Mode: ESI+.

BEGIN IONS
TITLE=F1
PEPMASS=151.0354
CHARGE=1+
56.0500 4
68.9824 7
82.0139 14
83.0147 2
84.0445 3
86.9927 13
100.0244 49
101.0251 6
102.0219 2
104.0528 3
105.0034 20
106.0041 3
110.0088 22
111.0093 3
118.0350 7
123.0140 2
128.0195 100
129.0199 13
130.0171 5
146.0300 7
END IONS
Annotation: Probably not a sample metabolite as such: magnesium adduct ion, MgC5H7N2O2+. tR 15 s.

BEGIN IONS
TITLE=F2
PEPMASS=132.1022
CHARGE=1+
58.0656 12 C3H8N+ (C3H6O2 lost)
59.0734 11
60.0561 2
70.0654 3 C4H8N+ (C2H6O2 lost)
72.0810 2 C4H10N+ (C2H4O2 lost)
73.0651 2 C4H9O+ (C2H5NO lost)
74.0239 20 C2H4NO2+ (C4H10 lost)
81.0449 5
82.0527 1
85.0842 1
86.0601 1 C4H8NO+ (C2H6O lost)
86.0965 3 C5H12N+ (CH2O2 lost)
88.0393 15 C3H6NO2+ (C3H8 lost)
90.0913 1 C4H12NO+ (C2H2O lost)
112.0216 9
113.0294 7
114.0915 2 C6H12NO+ (H2O lost)
116.0343 2
116.0707 1 C5H10NO2+ (CH4 lost)
123.0793 19
124.0545 2
132.1022 100 C6H14NO2+ (precursor)
END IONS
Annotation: Ion formula probably C6H14NO2+. tR 15 s.

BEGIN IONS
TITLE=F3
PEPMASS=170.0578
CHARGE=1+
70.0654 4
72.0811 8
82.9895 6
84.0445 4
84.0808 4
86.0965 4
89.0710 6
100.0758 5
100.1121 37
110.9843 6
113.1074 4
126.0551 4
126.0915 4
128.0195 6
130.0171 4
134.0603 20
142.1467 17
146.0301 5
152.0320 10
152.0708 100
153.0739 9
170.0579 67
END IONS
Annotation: Ion formula probably C6H13KNO2+. Another ion of the same compound would help confirm this. Much of the strong signal is not assigned to this ion. tR 16 s.

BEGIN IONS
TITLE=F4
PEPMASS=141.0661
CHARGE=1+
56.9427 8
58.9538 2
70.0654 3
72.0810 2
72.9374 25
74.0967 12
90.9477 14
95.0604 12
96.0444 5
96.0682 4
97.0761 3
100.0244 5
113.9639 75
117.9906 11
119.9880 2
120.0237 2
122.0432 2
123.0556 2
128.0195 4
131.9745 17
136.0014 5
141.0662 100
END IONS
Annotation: Likely formula C6H8N2O2 ([M+H]+, ion C6H9N2O2+). Much of the strong signal is not assigned to this ion. tR 16 s.

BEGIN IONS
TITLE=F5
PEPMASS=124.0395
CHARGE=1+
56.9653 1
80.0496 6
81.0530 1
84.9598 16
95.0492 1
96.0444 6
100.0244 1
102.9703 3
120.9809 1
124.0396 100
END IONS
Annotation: Likely nicotinic acid, O=C(O)c1cccnc1 (C6H5NO2, [M+H]+). tR 17 s.

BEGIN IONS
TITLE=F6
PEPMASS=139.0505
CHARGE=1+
70.9421 3
74.0967 16
79.0214 23
81.0449 5 C4H5N2+ (C2H2O2 lost)
88.9524 2
93.0448 7 C5H5N2+ (CH2O2 lost)
94.0651 3
95.0604 18 C5H7N2+ (CO2 lost)
96.0444 7 C5H6NO+ (HNCO lost)
97.0397 2
110.0602 3
111.9685 10
112.0394 3 C5H6NO2+ (HCN lost)
113.9639 1
116.0054 2
116.9720 4
117.9906 3
121.0398 69 C6H5N2O+ (H2O lost)
122.0432 5
122.0715 6
129.9793 2
139.0505 100 C6H7N2O2+ (precursor)
END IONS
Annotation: Likely Urocanic acid, O=C(O)C=Cc1cnc[nH]1 (C6H6N2O2, [M+H]+). A better scan would help confirm this. tR 17 s.
Ranked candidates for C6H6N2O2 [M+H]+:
  78% Urocanic acid, O=C(O)C=Cc1cnc[nH]1
  22% something else

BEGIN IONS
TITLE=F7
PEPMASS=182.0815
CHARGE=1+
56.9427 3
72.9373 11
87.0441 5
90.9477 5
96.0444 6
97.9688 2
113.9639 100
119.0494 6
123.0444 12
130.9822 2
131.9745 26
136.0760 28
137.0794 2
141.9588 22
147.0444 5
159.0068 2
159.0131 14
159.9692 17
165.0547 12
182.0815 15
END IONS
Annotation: The ion is C9H12NO3+. Much of the strong signal is not assigned to this ion. tR 18 s.

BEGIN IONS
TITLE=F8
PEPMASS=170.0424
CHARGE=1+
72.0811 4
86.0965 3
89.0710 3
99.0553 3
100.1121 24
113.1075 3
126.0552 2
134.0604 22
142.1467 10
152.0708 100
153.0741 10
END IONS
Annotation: Ion formula probably C5H9NNaO4+. A better scan would help confirm this. Much of the strong signal is not assigned to this ion. tR 18 s.

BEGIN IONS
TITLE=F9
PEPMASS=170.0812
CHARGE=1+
72.0447 2
72.0811 4
89.0710 2
100.1121 17
113.1074 2
125.1075 2
134.0603 22 C8H8NO+ (2 H2O lost)
135.0636 2
142.1467 8
152.0707 100 C8H10NO2+ (H2O lost)
153.0740 10
170.0813 27 C8H12NO3+ (precursor)
END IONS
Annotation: [M+H]+ of C8H11NO3; best candidate, uncertain: pyridoxine, Cc1ncc(CO)c(CO)c1O. tR 19 s.
Ranked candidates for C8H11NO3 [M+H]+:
  68% pyridoxine, Cc1ncc(CO)c(CO)c1O
  32% something else

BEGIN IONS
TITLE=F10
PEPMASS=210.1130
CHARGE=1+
55.0547 21 C4H7+
59.0496 4
70.0654 8 C4H8N+
71.0494 5 C4H7O+
83.0493 9 C5H7O+
84.0445 4 C4H6NO+
84.0810 8 C5H10N+
85.0285 7 C4H5O2+
86.0965 9 C5H12N+
87.0442 13 C4H7O2+
96.0445 8 C5H6NO+
101.0598 45 C5H9O2+
108.0445 5 C6H6NO+
109.0762 10
110.0602 100 C6H8NO+
111.0636 8
126.0553 5 C6H8NO2+ (C5H8O lost)
164.0706 5 C9H10NO2+ (C2H6O lost)
164.1072 11 C10H14NO+ (CH2O2 lost)
184.0971 4 C9H14NO3+ (C2H2 lost)
194.0819 7 C10H12NO3+ (CH4 lost)
210.1128 100 C11H16NO3+ (precursor)
END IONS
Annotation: Likely formula C11H15NO3 ([M+H]+, ion C11H16NO3+). tR 19 s.

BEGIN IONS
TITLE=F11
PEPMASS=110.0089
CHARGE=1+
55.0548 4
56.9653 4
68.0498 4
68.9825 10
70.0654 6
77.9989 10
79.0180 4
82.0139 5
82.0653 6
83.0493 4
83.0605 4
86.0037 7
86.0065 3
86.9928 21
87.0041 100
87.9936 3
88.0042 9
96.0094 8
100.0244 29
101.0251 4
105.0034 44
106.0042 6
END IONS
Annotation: Probably not a sample metabolite as such: magnesium adduct ion, MgC3H4NO2+. tR 19 s.

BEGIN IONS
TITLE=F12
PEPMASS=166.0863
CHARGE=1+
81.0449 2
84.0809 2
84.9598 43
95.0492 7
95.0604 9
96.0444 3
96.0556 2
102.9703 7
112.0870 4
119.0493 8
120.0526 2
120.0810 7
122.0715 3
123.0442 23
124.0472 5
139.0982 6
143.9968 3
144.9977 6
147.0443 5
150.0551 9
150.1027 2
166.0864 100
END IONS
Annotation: Likely formula C9H11NO2 ([M+H]+, ion C9H12NO2+). tR 19 s.

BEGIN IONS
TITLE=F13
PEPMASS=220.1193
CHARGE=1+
56.0500 6 C3H6N+
70.0654 2 C4H8N+
72.0811 9 C4H10N+
74.0603 33 C3H8NO+
75.0636 2
84.0445 4 C4H6NO+
84.0808 2 C5H10N+
85.0285 4
86.0965 23
87.0998 3
90.9765 3
97.0286 2
104.0529 7
118.0864 7
125.0236 5
148.0620 14 C6H6N5+ (C4H8O lost)
150.9511 3
160.0617 5 C7H6N5+ (C3H8O lost)
173.1288 6
178.9462 2
202.1091 6 C10H12N5+ (H2O lost)
220.1193 100 C10H14N5O+ (precursor)
END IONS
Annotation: [M+H]+ of C10H13N5O; best candidate, uncertain: Zeatin, CC(=CCNc1nc[nH]c2ncnc1-2)CO. tR 19 s.
Ranked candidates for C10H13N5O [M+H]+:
  61% Zeatin, CC(=CCNc1nc[nH]c2ncnc1-2)CO
  4% 1-(7H-purin-6-yl)piperidin-4-ol, OC1CCN(c2ncnc3nc[nH]c23)CC1
  35% something else

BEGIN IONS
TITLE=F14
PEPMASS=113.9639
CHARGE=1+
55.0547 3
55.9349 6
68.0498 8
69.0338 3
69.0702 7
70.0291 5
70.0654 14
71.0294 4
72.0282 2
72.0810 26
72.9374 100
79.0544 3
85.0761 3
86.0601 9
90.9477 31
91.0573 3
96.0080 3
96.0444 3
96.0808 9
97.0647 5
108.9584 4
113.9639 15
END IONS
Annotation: Probably not a sample metabolite as such: iron adduct ion, FeC2H4NO+. tR 20 s.

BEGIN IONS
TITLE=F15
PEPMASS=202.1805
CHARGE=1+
62.0604 13 C2H8NO+
70.0654 53 C4H8N+
72.0811 10 C4H10N+
84.0445 11 C4H6NO+
84.0809 19 C5H10N+
86.0965 61 C5H12N+
102.0914 41 C5H12NO+
112.0871 20
114.0551 21
126.0551 12
128.0708 8
130.0502 11
130.0866 9 C6H12NO2+ (C5H12 lost)
134.0814 13
138.0553 14
156.0657 8
156.1021 15
158.0270 10
158.0813 8
158.1287 17
186.0765 12
202.1806 100 C11H24NO2+ (precursor)
END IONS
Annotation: Likely formula C11H23NO2 ([M+H]+, ion C11H24NO2+). A better scan would help confirm this. tR 20 s.
Ranked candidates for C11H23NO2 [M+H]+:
  21% 4-Hydroxy-1-(2-hydroxyethyl)-2,2,6,6-tetramethylpiperidine, CC1(C)CC(O)CC(C)(C)N1CCO
  79% something else
